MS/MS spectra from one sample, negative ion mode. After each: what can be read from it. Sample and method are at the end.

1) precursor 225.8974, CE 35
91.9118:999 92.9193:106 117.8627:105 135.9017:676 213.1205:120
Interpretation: Likely inorganic or metal-containing ion. RT = 3.6 min

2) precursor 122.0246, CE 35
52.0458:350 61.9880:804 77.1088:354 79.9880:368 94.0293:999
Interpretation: Tentative composition C6H4NO2-. A better scan would help confirm this. Some main peaks are unassigned, so the spectrum may be mixed. RT = 3.6 min

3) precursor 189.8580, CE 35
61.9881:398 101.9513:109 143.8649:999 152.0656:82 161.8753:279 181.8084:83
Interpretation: Likely inorganic or metal-containing ion. A better scan would help confirm this. RT = 3.7 min

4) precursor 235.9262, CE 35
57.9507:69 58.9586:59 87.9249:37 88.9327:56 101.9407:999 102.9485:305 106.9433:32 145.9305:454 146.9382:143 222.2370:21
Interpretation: Likely inorganic or metal-containing ion. RT = 3.6 min

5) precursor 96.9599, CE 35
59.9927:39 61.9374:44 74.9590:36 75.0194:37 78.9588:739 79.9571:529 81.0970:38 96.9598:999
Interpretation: Likely inorganic or metal-containing ion. A better scan would help confirm this. RT = 3.6 min

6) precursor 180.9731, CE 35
92.9196:585 92.9934:352 112.9853:999[C2F3O2- (CHNaO2 lost)] 136.9093:188 136.9832:334[C2HF3NaO2- (CO2 lost)]
Interpretation: [M-H+HCOONa]- of C2HF3O2, probably Trifluoroacetic acid, O=C(O)C(F)(F)F. This ion alone may not settle the call. RT = 3.6 min

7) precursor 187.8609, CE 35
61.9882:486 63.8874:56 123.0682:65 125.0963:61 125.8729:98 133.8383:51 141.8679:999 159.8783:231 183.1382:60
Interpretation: Likely inorganic or metal-containing ion. RT = 3.7 min

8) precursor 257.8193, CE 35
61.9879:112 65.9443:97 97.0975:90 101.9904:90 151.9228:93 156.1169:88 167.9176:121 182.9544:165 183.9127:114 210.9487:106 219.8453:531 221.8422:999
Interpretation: Likely inorganic or metal-containing ion. RT = 3.6 min

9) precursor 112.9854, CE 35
68.9955:999[CF3- (CO2 lost)] 69.0341:24 84.9903:33 112.9849:33[C2F3O2- precursor]
Interpretation: [M-H]- of C2HF3O2, probably Trifluoroacetic acid, O=C(O)C(F)(F)F. RT = 3.6 min.
Candidates for C2HF3O2 [M-H]-, with the chance of each: Trifluoroacetic acid, O=C(O)C(F)(F)F, p=0.81; none of these, p=0.19

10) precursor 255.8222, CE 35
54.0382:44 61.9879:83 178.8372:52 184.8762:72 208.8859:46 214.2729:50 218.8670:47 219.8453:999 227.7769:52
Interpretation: Likely inorganic or metal-containing ion. A better scan would help confirm this. RT = 3.6 min

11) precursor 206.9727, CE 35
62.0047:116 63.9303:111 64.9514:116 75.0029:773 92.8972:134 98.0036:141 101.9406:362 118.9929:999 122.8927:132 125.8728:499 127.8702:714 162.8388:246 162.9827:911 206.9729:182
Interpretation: Likely inorganic or metal-containing ion. RT = 3.6 min

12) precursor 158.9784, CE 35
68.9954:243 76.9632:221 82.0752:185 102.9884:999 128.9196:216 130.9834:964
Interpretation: Likely magnesium adduct ion: MgC3H3O6-. A better scan would help confirm this. RT = 3.6 min

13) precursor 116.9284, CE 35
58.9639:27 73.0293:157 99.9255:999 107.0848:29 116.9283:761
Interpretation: Likely inorganic or metal-containing ion. RT = 3.6 min

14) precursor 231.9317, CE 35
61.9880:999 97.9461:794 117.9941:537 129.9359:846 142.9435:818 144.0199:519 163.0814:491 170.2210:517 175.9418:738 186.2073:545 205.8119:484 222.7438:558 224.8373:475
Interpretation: Likely inorganic or metal-containing ion. A better scan would help confirm this. RT = 3.7 min

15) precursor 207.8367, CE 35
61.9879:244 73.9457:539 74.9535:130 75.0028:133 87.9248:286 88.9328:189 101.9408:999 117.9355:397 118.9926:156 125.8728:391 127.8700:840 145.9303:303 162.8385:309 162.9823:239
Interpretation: Likely inorganic or metal-containing ion. The spectrum may be mixed. RT = 3.6 min

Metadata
Source: Vibrio cholerae
Acquired on: Thermo Fusion Orbitrap
Method: rp neg
Material: bacterial cells
Strain: N16961 background
Sample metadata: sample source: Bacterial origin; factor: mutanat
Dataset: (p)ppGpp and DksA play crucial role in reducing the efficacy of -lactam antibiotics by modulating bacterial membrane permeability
